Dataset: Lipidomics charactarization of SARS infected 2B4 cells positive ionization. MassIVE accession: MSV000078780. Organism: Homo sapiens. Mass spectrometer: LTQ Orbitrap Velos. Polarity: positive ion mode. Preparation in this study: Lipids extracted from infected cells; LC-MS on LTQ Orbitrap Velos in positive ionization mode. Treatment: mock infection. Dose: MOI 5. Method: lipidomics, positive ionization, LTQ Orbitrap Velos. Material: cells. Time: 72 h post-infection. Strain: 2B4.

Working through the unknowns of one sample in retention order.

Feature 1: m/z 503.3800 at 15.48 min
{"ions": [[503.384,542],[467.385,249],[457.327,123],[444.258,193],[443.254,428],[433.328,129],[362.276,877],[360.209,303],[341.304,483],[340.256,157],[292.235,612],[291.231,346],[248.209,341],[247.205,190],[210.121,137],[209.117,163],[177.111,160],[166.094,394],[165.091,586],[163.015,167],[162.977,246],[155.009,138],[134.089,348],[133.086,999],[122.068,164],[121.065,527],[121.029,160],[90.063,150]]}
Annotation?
No confident formula. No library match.

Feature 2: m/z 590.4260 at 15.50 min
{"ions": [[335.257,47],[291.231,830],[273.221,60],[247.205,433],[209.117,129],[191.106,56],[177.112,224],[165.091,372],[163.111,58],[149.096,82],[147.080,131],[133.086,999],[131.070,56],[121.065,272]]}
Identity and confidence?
[M+NH4]+ of C31H56O9; a weak lead is CCCCCCCCCc1ccc(OCCOCCOCCOCCOCCOCCOCCOCCO)cc1 or something close to it.
Fragment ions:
m/z 291.231 C19H31O2+
m/z 273.221 C19H29O+
m/z 247.205 C17H27O+
m/z 209.117 C12H17O3+
m/z 191.106 C12H15O2+
m/z 165.091 C10H13O2+
m/z 163.111 C11H15O+
m/z 149.096 C10H13O+
m/z 147.080 C10H11O+
m/z 131.070 C6H11O3+
m/z 121.065 C8H9O+
Structure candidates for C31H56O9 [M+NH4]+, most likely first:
CCCCCCCCCc1ccc(OCCOCCOCCOCCOCCOCCOCCOCCO)cc1 (0.26)
CCCCCCC(C)(C)c1ccc(OCCOCCOCCOCCOCCOCCOCCOCCO)cc1 (0.06)
CCC(C)CCC(CC)c1ccc(OCCOCCOCCOCCOCCOCCOCCOCCO)cc1 (0.04)
CCCCC(CCCC)c1ccc(OCCOCCOCCOCCOCCOCCOCCOCCO)cc1 (0.04)
CCCCCC(C)(CC)c1ccc(OCCOCCOCCOCCOCCOCCOCCOCCO)cc1 (0.03)
not listed (0.57)

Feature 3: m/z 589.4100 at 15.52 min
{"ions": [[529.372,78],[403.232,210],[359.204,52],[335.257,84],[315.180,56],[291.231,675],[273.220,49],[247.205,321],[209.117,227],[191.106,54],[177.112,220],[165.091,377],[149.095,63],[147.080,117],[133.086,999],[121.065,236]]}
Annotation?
Tentative formulas, best first: C35H57O7+ 0.81. Top candidate: [M+H]+ of C35H56O7. Assuming C35H57O7+: main product ions: 359.204 C18H31O7+, 335.257 C21H35O3+, 315.180 C16H27O6+, 291.231 C19H31O2+, 273.220 C19H29O+, 247.205 C17H27O+, 209.117 C12H17O3+, 191.106 C12H15O2+, 165.091 C10H13O2+, 149.095 C10H13O+, 147.080 C10H11O+, 121.065 C8H9O+. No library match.

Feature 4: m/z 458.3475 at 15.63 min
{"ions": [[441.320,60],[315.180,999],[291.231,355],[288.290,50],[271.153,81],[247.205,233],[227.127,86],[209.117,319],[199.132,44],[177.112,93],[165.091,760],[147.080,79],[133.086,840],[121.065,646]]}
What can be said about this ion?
[M+NH4]+ of C25H44O6; a weak lead is CCCCCCC(C)(C)c1ccc(OCCOCCOCCOCCOCCO)cc1 or something close to it. Likely class: Benzene and substituted derivatives.
Fragment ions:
m/z 441.320 C25H45O6+ (NH3 lost)
m/z 315.180 C16H27O6+ (C9H21N lost)
m/z 288.290 C17H38NO2+ (C8H10O4 lost)
m/z 271.153 C14H23O5+ (C11H25NO lost)
m/z 247.205 C17H27O+
m/z 227.127 C12H19O4+
m/z 209.117 C12H17O3+
m/z 199.132 C11H19O3+
m/z 165.091 C10H13O2+
m/z 147.080 C10H11O+
m/z 121.065 C8H9O+
Structure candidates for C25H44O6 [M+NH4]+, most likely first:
CCCCCCC(C)(C)c1ccc(OCCOCCOCCOCCOCCO)cc1 (0.26)
CCCCCCCCCc1ccc(OCCOCCOCCOCCOCCO)cc1 (0.11)
CCCCCC(C)(CC)c1ccc(OCCOCCOCCOCCOCCO)cc1 (0.04)
CCC(C)CCC(CC)c1ccc(OCCOCCOCCOCCOCCO)cc1 (0.04)
not listed (0.55)

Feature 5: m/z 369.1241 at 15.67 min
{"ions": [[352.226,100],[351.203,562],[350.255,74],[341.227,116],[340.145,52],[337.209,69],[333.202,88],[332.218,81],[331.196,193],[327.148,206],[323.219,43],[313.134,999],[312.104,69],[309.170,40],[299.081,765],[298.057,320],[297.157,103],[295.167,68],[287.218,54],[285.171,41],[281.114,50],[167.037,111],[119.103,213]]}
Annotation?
Ion formula probably C21H22O4P+. A better scan would help confirm this.

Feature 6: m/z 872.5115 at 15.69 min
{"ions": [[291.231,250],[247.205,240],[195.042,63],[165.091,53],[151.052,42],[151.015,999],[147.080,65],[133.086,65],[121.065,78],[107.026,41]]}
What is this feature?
Ion formula probably C48H74NO13+. A better scan would help confirm this. Much of the strong signal is not assigned to this ion.

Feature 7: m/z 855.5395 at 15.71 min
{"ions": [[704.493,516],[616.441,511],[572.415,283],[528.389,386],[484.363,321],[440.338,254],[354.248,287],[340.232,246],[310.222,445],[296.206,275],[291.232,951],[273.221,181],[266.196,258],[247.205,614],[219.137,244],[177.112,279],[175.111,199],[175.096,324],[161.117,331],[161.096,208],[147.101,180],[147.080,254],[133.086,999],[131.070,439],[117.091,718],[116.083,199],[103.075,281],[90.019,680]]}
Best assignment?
Low-mass fragments fit 131.070 C6H11O3+, 117.091 C6H13O2+. No confident formula. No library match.

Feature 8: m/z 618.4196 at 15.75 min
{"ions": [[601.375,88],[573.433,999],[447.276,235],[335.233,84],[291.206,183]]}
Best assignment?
Composition C32H60NO10+; not identified further. A better scan would help confirm this. Much of the strong signal is not assigned to this ion.

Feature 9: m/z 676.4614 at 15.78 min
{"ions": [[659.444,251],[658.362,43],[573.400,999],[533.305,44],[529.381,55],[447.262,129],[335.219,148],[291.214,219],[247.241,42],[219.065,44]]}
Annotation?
[M+NH4]+ of C35H62O11; a weak lead is CCCCCCCCCc1ccc(OCCOCCOCCOCCOCCOCCOCCOCCOCCOCC=O)cc1 or something close to it. A better scan would help confirm this.
Fragment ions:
m/z 573.400 C31H57O9+ (C4H9NO2 lost)
m/z 247.241 C18H31+
m/z 219.065 C12H11O4+
Structure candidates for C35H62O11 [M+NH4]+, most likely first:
CCCCCCCCCc1ccc(OCCOCCOCCOCCOCCOCCOCCOCCOCCC(=O)OC)cc1 (0.30)
CCCCCCCCCc1ccc(OCCOCCOCCOCCOCCOCCOCCOCCOCCOC(C)=O)cc1 (0.15)
CCCCCCCCCc1ccc(OCCOCCOCCOCCOCCOCCOCCOCCOCCOCC=O)cc1 (0.04)
not listed (0.51)

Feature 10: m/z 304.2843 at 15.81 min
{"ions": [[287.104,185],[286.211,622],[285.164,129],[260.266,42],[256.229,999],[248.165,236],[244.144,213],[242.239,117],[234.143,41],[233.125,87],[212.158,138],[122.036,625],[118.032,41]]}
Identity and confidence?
Ion formula probably C17H38NO3+. A better scan would help confirm this.

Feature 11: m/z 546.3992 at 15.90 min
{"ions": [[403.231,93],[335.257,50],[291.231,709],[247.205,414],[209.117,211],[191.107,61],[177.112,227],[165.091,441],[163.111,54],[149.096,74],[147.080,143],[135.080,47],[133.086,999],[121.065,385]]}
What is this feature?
[M+NH4]+ of C29H52O8; a weak lead is CCCCCCCCCc1ccc(OCCOCCOCCOCCOCCOCCOCCO)cc1 or something close to it.
Fragment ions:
m/z 403.231 C20H35O8+ (C9H21N lost)
m/z 291.231 C19H31O2+
m/z 247.205 C17H27O+
m/z 209.117 C12H17O3+
m/z 191.107 C12H15O2+
m/z 165.091 C10H13O2+
m/z 163.111 C11H15O+
m/z 149.096 C10H13O+
m/z 147.080 C10H11O+
m/z 135.080 C9H11O+
m/z 121.065 C8H9O+
Structure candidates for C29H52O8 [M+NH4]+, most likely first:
CCCCCCCCCc1ccc(OCCOCCOCCOCCOCCOCCOCCO)cc1 (0.17)
CCCCCCC(C)(C)c1ccc(OCCOCCOCCOCCOCCOCCOCCO)cc1 (0.17)
not listed (0.66)

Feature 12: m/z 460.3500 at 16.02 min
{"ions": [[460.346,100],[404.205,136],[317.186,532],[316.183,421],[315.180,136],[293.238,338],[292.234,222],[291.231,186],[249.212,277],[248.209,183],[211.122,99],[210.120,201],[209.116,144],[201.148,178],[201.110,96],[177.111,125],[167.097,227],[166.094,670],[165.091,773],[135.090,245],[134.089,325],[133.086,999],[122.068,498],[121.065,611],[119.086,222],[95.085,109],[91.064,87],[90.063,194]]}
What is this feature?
Low-mass fragments fit 119.086 C9H11+, 95.085 C7H11+. No confident formula. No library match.

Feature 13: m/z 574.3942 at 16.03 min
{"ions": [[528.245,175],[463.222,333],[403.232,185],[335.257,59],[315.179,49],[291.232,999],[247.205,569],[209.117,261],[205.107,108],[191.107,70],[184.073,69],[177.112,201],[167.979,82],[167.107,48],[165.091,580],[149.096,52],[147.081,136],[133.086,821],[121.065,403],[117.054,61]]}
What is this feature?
[M+NH4]+ of C30H52O9; best candidate, uncertain: CCCCCCCCCc1ccc(OCCOCCOCCOCCOCCOCCOCCC(=O)O)cc1.
Fragment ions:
m/z 403.232 C20H35O8+ (C10H21NO lost)
m/z 335.257 C21H35O3+
m/z 315.179 C16H27O6+
m/z 291.232 C19H31O2+
m/z 247.205 C17H27O+
m/z 209.117 C12H17O3+
m/z 205.107 C9H17O5+
m/z 191.107 C12H15O2+
m/z 177.112 C8H17O4+
m/z 167.107 C10H15O2+
m/z 165.091 C10H13O2+
m/z 149.096 C10H13O+
m/z 147.081 C10H11O+
m/z 133.086 C6H13O3+
m/z 121.065 C8H9O+
m/z 117.054 C5H9O3+
Structure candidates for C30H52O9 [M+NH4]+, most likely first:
CCCCCCCCCc1ccc(OCCOCCOCCOCCOCCOCCOCCC(=O)O)cc1 (0.56)
CCCCCCCCCc1ccc(OCCOCCOCCOCCOCCOCCOCC(=O)OC)cc1 (0.04)
not listed (0.40)

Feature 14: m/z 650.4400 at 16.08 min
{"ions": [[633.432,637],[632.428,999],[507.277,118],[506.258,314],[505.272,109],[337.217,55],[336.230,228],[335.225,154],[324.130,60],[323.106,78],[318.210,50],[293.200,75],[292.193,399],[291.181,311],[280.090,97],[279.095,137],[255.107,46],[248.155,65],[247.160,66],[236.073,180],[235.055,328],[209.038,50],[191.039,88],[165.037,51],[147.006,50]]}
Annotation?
Ion formula probably C40H60NO6+.
Fragment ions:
m/z 632.428 C40H58NO5+ (H2O lost)
m/z 337.217 C23H29O2+
m/z 336.230 C20H32O4+•
m/z 335.225 C23H29NO+•
m/z 323.106 C23H15O2+
m/z 291.181 C14H27O6+
Structure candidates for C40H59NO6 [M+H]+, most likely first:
Spirolide H, C=C1CCCC2=NCC(C)C(C)CC23CCC(C2C=C(C)C(=O)O2)=C(C)C3C=C(C)C(O)CC2OC3(CC2C)OC(CCC3(C)O)C1 (0.15)
not listed (0.85)

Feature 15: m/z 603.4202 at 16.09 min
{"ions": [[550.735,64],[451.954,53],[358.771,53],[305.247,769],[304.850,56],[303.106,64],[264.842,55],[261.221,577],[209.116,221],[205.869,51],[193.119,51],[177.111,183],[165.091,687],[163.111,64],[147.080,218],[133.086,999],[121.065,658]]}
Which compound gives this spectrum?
Tentative formulas, best first: C31H59N2O9+ 0.33. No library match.
